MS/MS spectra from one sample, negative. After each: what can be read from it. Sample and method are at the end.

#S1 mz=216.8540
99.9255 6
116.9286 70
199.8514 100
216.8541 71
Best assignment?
Likely inorganic or metal-containing ion. Retention 456 s. Collision energy 40.

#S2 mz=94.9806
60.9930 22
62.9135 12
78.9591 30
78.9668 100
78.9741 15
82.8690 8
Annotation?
Likely inorganic or metal-containing ion. Retention 456 s. Collision energy 40.

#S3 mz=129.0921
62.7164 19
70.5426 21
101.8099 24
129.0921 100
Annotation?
Ion formula probably C7H13O2-. A better scan would help confirm this. The spectrum may be mixed. Retention 456 s. Collision energy 40.

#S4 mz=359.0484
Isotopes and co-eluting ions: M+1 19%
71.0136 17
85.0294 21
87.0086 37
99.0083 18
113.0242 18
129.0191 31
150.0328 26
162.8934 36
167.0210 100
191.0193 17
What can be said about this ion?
No formula scored well. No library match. Retention 457 s. Collision energy 40.

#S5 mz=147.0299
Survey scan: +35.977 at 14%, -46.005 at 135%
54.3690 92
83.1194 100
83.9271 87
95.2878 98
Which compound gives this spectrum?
Ion formula probably C5H7O5-. A better scan would help confirm this. Much of the strong signal is not assigned to this ion. Retention 457 s. Collision energy 40.

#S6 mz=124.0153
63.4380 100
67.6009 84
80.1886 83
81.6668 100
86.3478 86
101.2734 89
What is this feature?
Ion formula C4H2N3O2-; adduct and structure open. May be an in-source fragment. The spectrum may be mixed. Retention 457 s. Collision energy 40.

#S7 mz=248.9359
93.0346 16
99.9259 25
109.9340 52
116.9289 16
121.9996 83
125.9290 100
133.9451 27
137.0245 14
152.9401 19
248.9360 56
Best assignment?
Likely inorganic or metal-containing ion. The spectrum may be mixed. Retention 458 s. Collision energy 40.

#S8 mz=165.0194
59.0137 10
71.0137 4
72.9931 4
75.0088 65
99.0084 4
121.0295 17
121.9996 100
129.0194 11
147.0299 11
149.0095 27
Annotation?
Likely formula C8H6O4 ([M-H]-, ion C8H5O4-). The spectrum may be mixed. Retention 458 s. Collision energy 40.

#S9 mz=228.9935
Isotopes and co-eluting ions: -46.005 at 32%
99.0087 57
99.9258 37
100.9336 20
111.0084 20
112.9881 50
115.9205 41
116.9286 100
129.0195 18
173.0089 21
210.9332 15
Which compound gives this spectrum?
Likely inorganic or metal-containing ion. Retention 458 s. Collision energy 40.

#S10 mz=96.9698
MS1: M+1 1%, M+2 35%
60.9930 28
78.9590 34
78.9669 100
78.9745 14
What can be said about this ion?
Likely inorganic or metal-containing ion. Retention 458 s. Collision energy 40.

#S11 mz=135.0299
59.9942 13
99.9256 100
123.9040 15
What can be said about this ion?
Ion formula probably C4H7O5-. The spectrum may be mixed. Retention 459 s. Collision energy 40.

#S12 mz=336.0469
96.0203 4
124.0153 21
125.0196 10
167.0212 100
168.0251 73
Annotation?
Formula candidates: C14H11FN3O4S- (84% of fragment height). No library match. The spectrum may be mixed. Retention 459 s. Collision energy 40.

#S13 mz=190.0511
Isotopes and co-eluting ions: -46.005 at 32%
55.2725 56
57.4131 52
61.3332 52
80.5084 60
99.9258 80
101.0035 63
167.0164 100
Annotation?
Ion formula probably C10H8NO3-. Much of the strong signal is not assigned to this ion. Retention 459 s. Collision energy 40.

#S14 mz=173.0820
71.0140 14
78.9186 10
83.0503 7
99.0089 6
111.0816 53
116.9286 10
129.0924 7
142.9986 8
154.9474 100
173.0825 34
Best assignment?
Ion formula C8H13O4-; adduct and structure open. Much of the strong signal is not assigned to this ion. The spectrum may be mixed. Retention 460 s. Collision energy 40.

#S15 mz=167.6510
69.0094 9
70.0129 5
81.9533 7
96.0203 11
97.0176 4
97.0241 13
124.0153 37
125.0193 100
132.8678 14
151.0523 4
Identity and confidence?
No formula scored well. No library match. The spectrum may be mixed. Retention 460 s. Collision energy 40.

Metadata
Instrument: Thermo Q Exactive HF-X Orbitrap
Method: negative ion data-dependent MS/MS
Run type: pooled QC
This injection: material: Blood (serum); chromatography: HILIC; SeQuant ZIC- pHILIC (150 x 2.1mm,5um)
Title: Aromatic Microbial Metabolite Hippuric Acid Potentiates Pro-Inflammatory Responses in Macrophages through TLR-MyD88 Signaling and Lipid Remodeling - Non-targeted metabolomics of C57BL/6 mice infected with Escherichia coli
